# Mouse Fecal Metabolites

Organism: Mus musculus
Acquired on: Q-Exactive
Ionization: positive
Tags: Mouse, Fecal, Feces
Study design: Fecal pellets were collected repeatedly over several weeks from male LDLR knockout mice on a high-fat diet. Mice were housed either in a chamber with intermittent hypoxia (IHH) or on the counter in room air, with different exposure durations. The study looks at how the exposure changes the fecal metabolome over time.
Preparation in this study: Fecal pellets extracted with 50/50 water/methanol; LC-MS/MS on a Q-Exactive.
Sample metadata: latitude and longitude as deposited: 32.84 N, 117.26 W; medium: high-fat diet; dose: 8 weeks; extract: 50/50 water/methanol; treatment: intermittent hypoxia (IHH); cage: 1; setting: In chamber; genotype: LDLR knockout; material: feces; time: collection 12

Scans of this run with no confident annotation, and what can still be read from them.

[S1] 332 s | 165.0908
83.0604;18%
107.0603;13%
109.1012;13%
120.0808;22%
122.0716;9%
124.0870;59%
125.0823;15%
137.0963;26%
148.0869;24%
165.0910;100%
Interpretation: Precursor loses CO to 137.0963. By mass alone: 120.0808 C8H10N+, 109.1012 C8H13+, 107.0603 C6H7N2+. No formula scored well. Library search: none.

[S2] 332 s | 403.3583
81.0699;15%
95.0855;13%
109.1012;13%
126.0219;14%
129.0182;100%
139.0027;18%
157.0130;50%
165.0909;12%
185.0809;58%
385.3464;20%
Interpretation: Precursor loses H2O to 385.3464. By mass alone: 109.1012 C8H13+, 95.0855 C7H11+, 81.0699 C6H9+. No formula scored well. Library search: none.

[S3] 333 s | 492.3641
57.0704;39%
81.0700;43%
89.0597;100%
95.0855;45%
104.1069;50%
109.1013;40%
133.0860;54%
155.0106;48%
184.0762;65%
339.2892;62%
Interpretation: By mass alone: 109.1013 C8H13+, 104.1069 C5H14NO+, 95.0855 C7H11+, 89.0597 C4H9O2+, 81.0700 C6H9+, 57.0704 C4H9+. No formula scored well. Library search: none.

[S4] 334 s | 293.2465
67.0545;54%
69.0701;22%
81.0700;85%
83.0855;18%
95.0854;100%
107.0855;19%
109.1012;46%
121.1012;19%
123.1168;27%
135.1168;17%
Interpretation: A weak lead: FA 18:3 methyl ester, C19H32O2, [M+H]+.
Annotated peaks: 67.0545: C5H7+; 69.0701: C5H9+; 81.0700: C6H9+; 83.0855: C6H11+; 95.0854: C7H11+; 107.0855: C8H11+; 109.1012: C8H13+; 121.1012: C9H13+; 123.1168: C9H15+; 135.1168: C10H15+

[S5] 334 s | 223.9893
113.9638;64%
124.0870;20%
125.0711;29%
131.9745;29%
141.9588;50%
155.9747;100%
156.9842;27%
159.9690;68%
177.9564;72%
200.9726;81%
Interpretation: Reads as inorganic or metal-containing ion.

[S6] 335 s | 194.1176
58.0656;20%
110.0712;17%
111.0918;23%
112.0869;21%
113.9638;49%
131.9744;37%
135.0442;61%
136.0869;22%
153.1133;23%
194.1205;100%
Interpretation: Precursor loses C3H9N to 135.0442. By mass alone: 58.0656 C3H8N+. No formula scored well. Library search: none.

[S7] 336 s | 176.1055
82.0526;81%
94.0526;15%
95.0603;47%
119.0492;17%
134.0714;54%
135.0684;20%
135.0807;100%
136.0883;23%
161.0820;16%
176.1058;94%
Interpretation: Tentative composition C11H14NO+. This spectrum alone may not be enough to confirm it.
Annotated peaks: 119.0492: C8H7O+ (C3H7N lost); 134.0714: C9H10O+•; 135.0684: C8H9NO+•; 135.0807: C9H11O+ (C2H3N lost); 136.0883: C9H12O+•; 176.1058: C11H14NO+ (precursor)

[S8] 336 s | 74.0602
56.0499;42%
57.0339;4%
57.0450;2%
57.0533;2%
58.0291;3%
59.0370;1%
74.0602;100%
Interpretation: Likely formula C3H7NO ([M+H]+, ion C3H8NO+).
Ranked candidates for C3H7NO [M+H]+: Aminoacetone, CC(=O)CN, p=42%; Acetone oxime, CC(C)=NO, p=6%; N-Methylacetamide, CNC(C)=O, p=3%; 3-Aminopropanal, NCCC=O, p=3%; not listed, p=46%
Annotated peaks: 56.0499: C3H6N+ (H2O lost); 57.0339: C3H5O+ (NH3 lost); 58.0291: C2H4NO+ (CH4 lost); 74.0602: C3H8NO+ (precursor)

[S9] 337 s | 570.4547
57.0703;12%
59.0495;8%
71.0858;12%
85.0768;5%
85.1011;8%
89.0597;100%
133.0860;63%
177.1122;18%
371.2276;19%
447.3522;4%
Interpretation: Likely formula C29H60O9 ([M+NH4]+, ion C29H64NO9+). Likely class: Organooxygen compounds.
Ranked candidates for C29H60O9 [M+NH4]+: CCCCCCCCCCCCCOCCOCCOCCOCCOCCOCCOCCOCCO, p=22%; CCCCCCCCCCCC(C)OCCOCCOCCOCCOCCOCCOCCOCCO, p=15%; not listed, p=63%
Annotated peaks: 57.0703: C4H9+; 59.0495: C3H7O+; 71.0858: C5H11+; 85.1011: C6H13+; 89.0597: C4H9O2+; 133.0860: C6H13O3+; 177.1122: C8H17O4+; 371.2276: C16H35O9+

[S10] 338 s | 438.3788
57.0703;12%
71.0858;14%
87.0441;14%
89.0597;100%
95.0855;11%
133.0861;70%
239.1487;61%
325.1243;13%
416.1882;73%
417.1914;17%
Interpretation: Tentative composition C23H52NO6+.
Annotated peaks: 57.0703: C4H9+; 71.0858: C5H11+; 87.0441: C4H7O2+; 95.0855: C7H11+; 239.1487: C10H23O6+

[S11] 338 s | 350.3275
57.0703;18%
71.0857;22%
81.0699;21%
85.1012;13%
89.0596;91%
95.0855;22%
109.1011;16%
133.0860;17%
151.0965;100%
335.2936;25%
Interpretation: [M+NH4]+ of C19H40O4; a weak lead is 2-[2-(2-tridecoxyethoxy)ethoxy]ethanol, CCCCCCCCCCCCCOCCOCCOCCO or something close to it.
Ranked candidates for C19H40O4 [M+NH4]+: 2-[2-(2-tridecoxyethoxy)ethoxy]ethanol, CCCCCCCCCCCCCOCCOCCOCCO, p=38%; 2-[2-(2-tridecan-2-yloxyethoxy)ethoxy]ethanol, CCCCCCCCCCCC(C)OCCOCCOCCO, p=5%; 2-[2-[2-(11-methyldodecoxy)ethoxy]ethoxy]ethanol, CC(C)CCCCCCCCCCOCCOCCOCCO, p=4%; not listed, p=53%
Annotated peaks: 57.0703: C4H9+; 71.0857: C5H11+; 81.0699: C6H9+; 85.1012: C6H13+; 95.0855: C7H11+; 109.1011: C8H13+; 151.0965: C6H15O4+

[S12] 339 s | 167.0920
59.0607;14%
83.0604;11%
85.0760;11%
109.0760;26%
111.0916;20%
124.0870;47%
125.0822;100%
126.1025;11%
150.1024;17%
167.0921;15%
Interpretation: Likely formula C7H10N4O ([M+H]+, ion C7H11N4O+). Likely class: Organonitrogen compounds.
Ranked candidates for C7H10N4O [M+H]+: CC(=O)Nc1nc(C)nc(C)n1 (in silico), p=9%; CC(=O)Nc1nnc(C)c(C)n1 (in silico), p=5%; N-(4-amino-2-methylpyrimidin-5-yl)acetamide, CC(=O)Nc1cnc(C)nc1N, p=4%; not listed, p=82%
Annotated peaks: 59.0607: C2H7N2+; 83.0604: C4H7N2+ (C3H4N2O lost); 85.0760: C4H9N2+ (C3H2N2O lost); 109.0760: C6H9N2+ (CH2N2O lost); 111.0916: C6H11N2+ (CN2O lost); 124.0870: C6H10N3+ (HNCO lost); 125.0822: C5H9N4+ (C2H2O lost); 167.0921: C7H11N4O+ (precursor)

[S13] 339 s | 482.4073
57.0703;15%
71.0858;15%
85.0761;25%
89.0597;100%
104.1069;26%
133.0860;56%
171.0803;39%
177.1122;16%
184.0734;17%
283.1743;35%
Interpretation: Tentative composition C25H56NO7+.
Annotated peaks: 57.0703: C4H9+; 71.0858: C5H11+; 283.1743: C12H27O7+

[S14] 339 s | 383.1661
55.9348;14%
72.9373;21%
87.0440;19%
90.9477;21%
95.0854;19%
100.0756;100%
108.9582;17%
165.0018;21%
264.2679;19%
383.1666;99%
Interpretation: Likely iron adduct ion: FeC14H35N2O4S+.

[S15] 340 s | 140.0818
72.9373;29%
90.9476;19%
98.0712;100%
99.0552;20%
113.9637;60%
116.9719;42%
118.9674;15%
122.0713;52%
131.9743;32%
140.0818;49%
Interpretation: Likely formula C6H9N3O ([M+H]+, ion C6H10N3O+).
